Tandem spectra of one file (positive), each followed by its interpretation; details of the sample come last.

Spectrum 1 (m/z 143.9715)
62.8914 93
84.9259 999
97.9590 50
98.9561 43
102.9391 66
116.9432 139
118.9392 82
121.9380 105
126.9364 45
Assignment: Reads as inorganic or metal-containing ion. Elutes at 740 s.

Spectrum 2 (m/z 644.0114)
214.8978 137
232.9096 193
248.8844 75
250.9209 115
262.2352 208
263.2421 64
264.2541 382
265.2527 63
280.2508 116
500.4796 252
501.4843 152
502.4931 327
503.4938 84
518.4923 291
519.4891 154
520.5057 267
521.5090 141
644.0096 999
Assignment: Reads as inorganic or metal-containing ion. This scan alone may not settle the call. Elutes at 743 s.

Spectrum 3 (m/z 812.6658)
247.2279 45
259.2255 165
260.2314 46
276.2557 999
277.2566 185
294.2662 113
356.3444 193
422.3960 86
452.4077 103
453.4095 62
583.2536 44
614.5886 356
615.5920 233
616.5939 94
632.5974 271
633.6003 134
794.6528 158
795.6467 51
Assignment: Best ion formula, uncertain: C47H90NO9+. Elutes at 673 s.

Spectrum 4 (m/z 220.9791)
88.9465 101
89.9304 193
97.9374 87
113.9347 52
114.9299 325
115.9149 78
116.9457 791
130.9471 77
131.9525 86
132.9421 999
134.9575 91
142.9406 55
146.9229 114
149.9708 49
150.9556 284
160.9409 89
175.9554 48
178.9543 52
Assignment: Reads as inorganic or metal-containing ion. Elutes at 750 s.

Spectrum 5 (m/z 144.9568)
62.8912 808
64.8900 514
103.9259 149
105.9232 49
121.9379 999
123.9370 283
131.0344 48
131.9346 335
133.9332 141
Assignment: Reads as inorganic or metal-containing ion. Elutes at 733 s.

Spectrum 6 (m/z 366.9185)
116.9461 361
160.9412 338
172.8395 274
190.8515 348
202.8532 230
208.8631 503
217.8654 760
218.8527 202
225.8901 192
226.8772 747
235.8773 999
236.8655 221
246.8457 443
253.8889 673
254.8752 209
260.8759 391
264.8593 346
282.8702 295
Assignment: Reads as inorganic or metal-containing ion. Elutes at 747 s.

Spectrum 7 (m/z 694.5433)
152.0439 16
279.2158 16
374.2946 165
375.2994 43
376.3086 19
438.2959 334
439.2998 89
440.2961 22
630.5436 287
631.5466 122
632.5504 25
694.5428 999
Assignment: Reads as inorganic or metal-containing ion. This scan alone may not settle the call. Elutes at 645 s.

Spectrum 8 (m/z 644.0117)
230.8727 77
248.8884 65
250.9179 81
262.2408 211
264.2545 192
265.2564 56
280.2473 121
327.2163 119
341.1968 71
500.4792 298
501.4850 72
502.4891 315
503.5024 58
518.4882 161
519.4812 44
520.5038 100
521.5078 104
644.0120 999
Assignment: Reads as inorganic or metal-containing ion. This scan alone may not settle the call. Elutes at 744 s.

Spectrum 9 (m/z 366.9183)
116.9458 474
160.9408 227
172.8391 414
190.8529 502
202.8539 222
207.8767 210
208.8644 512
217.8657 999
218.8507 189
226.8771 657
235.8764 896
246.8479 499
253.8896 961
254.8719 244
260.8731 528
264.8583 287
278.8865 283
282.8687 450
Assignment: Reads as inorganic or metal-containing ion. Elutes at 750 s.

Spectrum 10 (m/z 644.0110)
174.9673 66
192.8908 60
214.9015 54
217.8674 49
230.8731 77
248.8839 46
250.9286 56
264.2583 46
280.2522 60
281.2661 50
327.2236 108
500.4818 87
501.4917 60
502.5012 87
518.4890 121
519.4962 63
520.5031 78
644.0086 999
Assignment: Reads as inorganic or metal-containing ion. This scan alone may not settle the call. Elutes at 746 s.

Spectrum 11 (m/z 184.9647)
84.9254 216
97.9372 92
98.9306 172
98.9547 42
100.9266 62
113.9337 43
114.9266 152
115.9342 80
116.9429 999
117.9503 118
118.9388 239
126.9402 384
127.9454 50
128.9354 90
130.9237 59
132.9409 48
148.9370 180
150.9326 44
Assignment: Reads as inorganic or metal-containing ion. Elutes at 738 s.

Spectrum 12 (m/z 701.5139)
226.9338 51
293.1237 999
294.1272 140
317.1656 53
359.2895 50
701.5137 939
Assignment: Tentative formulas, best first: C38H73N2O7S+ (score 0.11, explains 62%). Elutes at 727 s.

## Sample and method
Organism: Sarcophyton glaucum
Instrument: maXis
This injection: genotype: clade F; method: C18 reverse phase, ESI positive, maXis; material: soft coral tissue, dried; extract: dichloromethane-methanol (1:1); latitude and longitude as deposited: 7.27 N, 134.53 E
Data set: Sarcophyton coral samples from Palau
